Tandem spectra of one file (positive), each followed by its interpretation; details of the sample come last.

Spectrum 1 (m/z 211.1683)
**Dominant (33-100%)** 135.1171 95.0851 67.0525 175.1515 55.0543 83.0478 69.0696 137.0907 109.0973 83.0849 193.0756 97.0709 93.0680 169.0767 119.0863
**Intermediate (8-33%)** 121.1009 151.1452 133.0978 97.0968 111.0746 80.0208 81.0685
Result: Ion formula probably C13H23O2+. (p = 0.88). Retention 1155 s.
Peak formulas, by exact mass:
m/z 55.0543 C4H7+
m/z 67.0525 C5H7+
m/z 69.0696 C5H9+
m/z 81.0685 C6H9+
m/z 83.0478 C5H7O+
m/z 83.0849 C6H11+
m/z 93.0680 C7H9+
m/z 95.0851 C7H11+
m/z 121.1009 C9H13+ loss of C4H10O2
m/z 135.1171 C10H15+ loss of C3H8O2

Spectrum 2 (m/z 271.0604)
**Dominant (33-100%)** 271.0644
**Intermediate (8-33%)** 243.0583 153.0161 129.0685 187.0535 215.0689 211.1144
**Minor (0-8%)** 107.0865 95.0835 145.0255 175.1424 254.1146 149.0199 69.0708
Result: By mass alone: 69.0708 C5H9+. Retention 1156 s.

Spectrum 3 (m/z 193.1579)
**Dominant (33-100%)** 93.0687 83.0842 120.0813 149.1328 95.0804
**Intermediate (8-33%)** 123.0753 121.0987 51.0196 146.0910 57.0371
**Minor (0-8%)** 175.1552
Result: By mass alone: 149.1328 C11H17+, 83.0842 C6H11+. Retention 1157 s.

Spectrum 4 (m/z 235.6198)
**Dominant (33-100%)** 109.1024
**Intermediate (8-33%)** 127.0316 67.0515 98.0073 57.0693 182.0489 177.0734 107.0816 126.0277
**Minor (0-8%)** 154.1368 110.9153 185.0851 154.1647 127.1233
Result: No confident match or formula. Retention 1158 s.

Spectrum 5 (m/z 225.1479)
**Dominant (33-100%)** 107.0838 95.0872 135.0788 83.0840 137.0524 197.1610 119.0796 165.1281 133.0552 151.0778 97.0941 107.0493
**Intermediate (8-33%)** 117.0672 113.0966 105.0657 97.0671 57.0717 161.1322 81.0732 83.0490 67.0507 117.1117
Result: Ion formula probably C13H21O3+. (p = 0.79). Retention 1161 s.
Peak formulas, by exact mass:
m/z 83.0490 C5H7O+
m/z 83.0840 C6H11+
m/z 95.0872 C7H11+
m/z 107.0493 C7H7O+
m/z 107.0838 C8H11+
m/z 113.0966 C7H13O+
m/z 135.0788 C9H11O+ loss of C4H10O2
m/z 161.1322 C12H17+ loss of CH2O2 + H2O
m/z 165.1281 C11H17O+ loss of C2H4O2

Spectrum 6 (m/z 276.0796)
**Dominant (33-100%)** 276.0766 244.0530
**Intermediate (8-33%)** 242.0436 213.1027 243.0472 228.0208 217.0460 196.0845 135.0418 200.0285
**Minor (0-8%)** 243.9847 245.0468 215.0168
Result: [M+H]+ of C13H13N3O2S, probably Collismycin A, COc1cc(-c2ccccn2)nc(C=NO)c1SC. (p = 0.87). Retention 1162 s.
Structure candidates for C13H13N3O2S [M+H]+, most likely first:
Collismycin A, COc1cc(-c2ccccn2)nc(C=NO)c1SC, p=87%
something else, p=13%
Peak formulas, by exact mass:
m/z 196.0845 C12H10N3+ loss of CH4O2S
m/z 200.0285 C10H6N3S+ loss of C3H8O2
m/z 213.1027 C13H13N2O+ loss of HNOS
m/z 228.0208 C11H6N3OS+ loss of C2H8O
m/z 244.0530 C12H10N3OS+ loss of CH4O
m/z 276.0766 precursor

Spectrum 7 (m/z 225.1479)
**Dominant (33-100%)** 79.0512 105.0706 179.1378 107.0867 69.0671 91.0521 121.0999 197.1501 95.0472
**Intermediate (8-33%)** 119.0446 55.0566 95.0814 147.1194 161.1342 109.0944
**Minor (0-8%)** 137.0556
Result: Composition C13H21O3+; not identified further. Much of the strong signal is not assigned to this ion. Retention 1163 s.

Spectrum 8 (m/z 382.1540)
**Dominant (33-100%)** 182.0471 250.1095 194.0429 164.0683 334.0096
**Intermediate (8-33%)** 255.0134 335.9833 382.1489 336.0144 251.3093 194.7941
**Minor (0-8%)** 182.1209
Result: [M+H]+ of C16H23N5O4S; best candidate, uncertain: CSc1nc(NCC=C(C)C)c2ncn(C3OC(CO)C(O)C3O)c2n1. (p = 0.63). Retention 1163 s.
Structure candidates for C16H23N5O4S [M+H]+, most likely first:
CSc1nc(NCC=C(C)C)c2ncn(C3OC(CO)C(O)C3O)c2n1, p=63%
something else, p=37%

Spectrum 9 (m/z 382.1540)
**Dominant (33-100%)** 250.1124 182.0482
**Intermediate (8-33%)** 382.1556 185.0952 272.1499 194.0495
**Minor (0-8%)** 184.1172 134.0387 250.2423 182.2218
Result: Ion C16H24N5O4S+, likely [M+H]+ of C16H23N5O4S; structure open. (p = 0.70). Retention 1165 s.
Structure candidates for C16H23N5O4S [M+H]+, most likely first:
CSc1nc(NCC=C(C)C)c2ncn(C3OC(CO)C(O)C3O)c2n1, p=18%
C=C(C)CCNc1nc(SC)nc2c1ncn2C1OC(CO)C(O)C1O, p=14%
CSc1nc(NC=CC(C)C)c2ncn(C3OC(CO)C(O)C3O)c2n1, p=3%
something else, p=65%
Peak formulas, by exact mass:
m/z 134.0387 C3H8N3OS+
m/z 185.0952 C13H13O+
m/z 250.1124 C11H16N5S+
m/z 272.1499 C14H18N5O+
m/z 382.1556 precursor

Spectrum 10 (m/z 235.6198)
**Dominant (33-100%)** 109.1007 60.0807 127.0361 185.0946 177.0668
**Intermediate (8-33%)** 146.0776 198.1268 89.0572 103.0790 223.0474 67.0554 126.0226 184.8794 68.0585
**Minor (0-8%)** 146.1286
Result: Unknown. Retention 1170 s.

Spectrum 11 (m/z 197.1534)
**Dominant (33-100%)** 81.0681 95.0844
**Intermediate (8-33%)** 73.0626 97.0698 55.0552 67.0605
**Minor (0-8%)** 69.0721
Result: Ion formula probably C12H21O2+. (p = 0.79). Retention 1172 s.
Peak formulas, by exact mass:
m/z 55.0552 C4H7+
m/z 81.0681 C6H9+
m/z 95.0844 C7H11+

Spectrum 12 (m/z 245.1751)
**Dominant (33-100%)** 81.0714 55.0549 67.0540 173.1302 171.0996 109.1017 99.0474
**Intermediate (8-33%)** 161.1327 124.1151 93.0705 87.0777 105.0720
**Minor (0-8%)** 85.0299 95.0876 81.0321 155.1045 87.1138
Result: Ion formula probably C13H25O4+. A better scan would help confirm this. (p = 0.90). Retention 1176 s.
Peak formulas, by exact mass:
m/z 55.0549 C4H7+
m/z 67.0540 C5H7+
m/z 81.0714 C6H9+
m/z 85.0299 C4H5O2+
m/z 93.0705 C7H9+
m/z 109.1017 C8H13+
m/z 161.1327 C12H17+ loss of CH8O4
m/z 171.0996 C9H15O3+ loss of C4H10O
m/z 173.1302 C13H17+ loss of H8O4

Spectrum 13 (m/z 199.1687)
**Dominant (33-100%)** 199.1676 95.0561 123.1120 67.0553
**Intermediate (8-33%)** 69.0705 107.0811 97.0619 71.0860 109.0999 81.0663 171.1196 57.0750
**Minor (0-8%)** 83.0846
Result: Ion C12H23O2+, likely [M+H]+ of C12H22O2; structure open. Retention 1178 s.

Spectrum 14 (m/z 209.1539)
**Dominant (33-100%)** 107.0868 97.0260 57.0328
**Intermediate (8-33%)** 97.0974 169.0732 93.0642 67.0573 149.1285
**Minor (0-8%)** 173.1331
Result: Ion formula probably C13H21O2+. (p = 0.65). Retention 1180 s.
Peak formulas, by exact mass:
m/z 57.0328 C3H5O+
m/z 107.0868 C8H11+
m/z 173.1331 C13H17+ loss of 2 H2O

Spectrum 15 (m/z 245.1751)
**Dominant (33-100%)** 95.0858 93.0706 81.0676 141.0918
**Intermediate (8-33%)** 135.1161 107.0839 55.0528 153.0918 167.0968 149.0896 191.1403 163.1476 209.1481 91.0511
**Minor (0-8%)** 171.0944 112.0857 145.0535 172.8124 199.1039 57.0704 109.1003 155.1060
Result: Ion formula probably C13H25O4+. (p = 0.85). Retention 1187 s.
Peak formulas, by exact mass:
m/z 55.0528 C4H7+
m/z 93.0706 C7H9+
m/z 95.0858 C7H11+
m/z 107.0839 C8H11+
m/z 135.1161 C10H15+
m/z 141.0918 C8H13O2+
m/z 163.1476 C12H19+ loss of CH6O4

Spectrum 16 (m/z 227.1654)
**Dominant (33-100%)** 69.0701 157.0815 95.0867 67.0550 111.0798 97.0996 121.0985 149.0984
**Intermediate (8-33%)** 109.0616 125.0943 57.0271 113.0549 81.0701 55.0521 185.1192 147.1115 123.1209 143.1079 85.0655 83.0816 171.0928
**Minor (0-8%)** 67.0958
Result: Ion formula probably C13H23O3+. (p = 0.68). Retention 1187 s.
Peak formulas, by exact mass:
m/z 67.0550 C5H7+
m/z 69.0701 C5H9+
m/z 81.0701 C6H9+
m/z 85.0655 C5H9O+
m/z 95.0867 C7H11+
m/z 97.0996 C7H13+
m/z 111.0798 C7H11O+
m/z 125.0943 C8H13O+
m/z 143.1079 C8H15O2+ loss of C5H8O

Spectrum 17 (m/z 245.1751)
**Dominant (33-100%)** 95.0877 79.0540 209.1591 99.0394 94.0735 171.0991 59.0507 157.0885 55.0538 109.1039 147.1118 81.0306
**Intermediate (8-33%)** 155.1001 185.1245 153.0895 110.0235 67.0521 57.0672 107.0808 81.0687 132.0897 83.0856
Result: Ion formula probably C13H25O4+. A better scan would help confirm this. Much of the strong signal is not assigned to this ion. Retention 1189 s.

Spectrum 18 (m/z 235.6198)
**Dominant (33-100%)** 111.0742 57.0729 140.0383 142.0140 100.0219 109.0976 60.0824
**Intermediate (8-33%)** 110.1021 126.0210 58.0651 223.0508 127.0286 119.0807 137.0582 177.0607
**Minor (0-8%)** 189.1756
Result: No annotation. Retention 1190 s.

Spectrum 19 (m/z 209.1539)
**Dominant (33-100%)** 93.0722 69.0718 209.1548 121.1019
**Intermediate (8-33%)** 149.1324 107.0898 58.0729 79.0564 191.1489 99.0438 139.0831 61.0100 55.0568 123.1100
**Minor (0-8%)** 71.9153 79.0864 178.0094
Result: Composition C13H21O2+; not identified further. Much of the strong signal is not assigned to this ion. Retention 1193 s.

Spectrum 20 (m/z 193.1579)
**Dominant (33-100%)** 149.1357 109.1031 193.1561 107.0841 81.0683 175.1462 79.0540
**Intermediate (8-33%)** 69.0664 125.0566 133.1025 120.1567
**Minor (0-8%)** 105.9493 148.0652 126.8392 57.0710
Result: Ion formula probably C13H21O+. This ion alone may not settle the call. Much of the strong signal is not assigned to this ion. Retention 1195 s.

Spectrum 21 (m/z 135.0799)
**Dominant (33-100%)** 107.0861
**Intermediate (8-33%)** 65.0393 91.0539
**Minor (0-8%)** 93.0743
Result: Ion C9H11O+, likely [M+H]+ of C9H10O; structure open. (p = 0.82). Retention 1197 s.
Structure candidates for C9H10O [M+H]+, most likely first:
2,4-Dimethylbenzaldehyde, Cc1ccc(C=O)c(C)c1, p=23%
3,4-Dimethylbenzaldehyde, Cc1ccc(C=O)cc1C, p=7%
3,5-Dimethylbenzaldehyde, Cc1cc(C)cc(C=O)c1, p=4%
something else, p=66%
Peak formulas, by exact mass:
m/z 65.0393 C5H5+ loss of C4H6O
m/z 91.0539 C7H7+ loss of C2H4O
m/z 107.0861 C8H11+ loss of CO

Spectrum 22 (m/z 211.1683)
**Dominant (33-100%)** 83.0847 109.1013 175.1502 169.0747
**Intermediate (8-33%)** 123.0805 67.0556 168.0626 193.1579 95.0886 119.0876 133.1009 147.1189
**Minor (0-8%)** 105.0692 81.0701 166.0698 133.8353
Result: Ion formula probably C13H23O2+. (p = 0.88). Retention 1200 s.
Structure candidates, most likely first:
2-[(6S)-6-methyloctyl]-2H-uran-5-one, CCC(C)CCCCCC1C=CC(=O)O1 as [M+H]+, p=11%
2-hexyl-2,5-dimethyl-3H-pyran-6-one, CCCCCCC1(C)CC=C(C)C(=O)O1 as [M+H]+, p=4%
4,10-dihydroxy-10-methyl-dodecan-4-olide, CCC(C)(O)CCCCCC1CCC(=O)O1 as [M+H-H2O]+, p=4%
something else, p=81%
Peak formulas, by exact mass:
m/z 67.0556 C5H7+
m/z 81.0701 C6H9+
m/z 83.0847 C6H11+
m/z 105.0692 C8H9+
m/z 109.1013 C8H13+
m/z 123.0805 C8H11O+ loss of C5H12O
m/z 133.1009 C10H13+ loss of C3H10O2
m/z 193.1579 C13H21O+ loss of H2O

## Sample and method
Sample origin: Streptomyces sp.
Acquired on: 6530A Q-TOF LC/MS
Run details: latitude and longitude as deposited: 26.59 N, 102.03 W
Data set: Mexican Actinobacterial Isolates
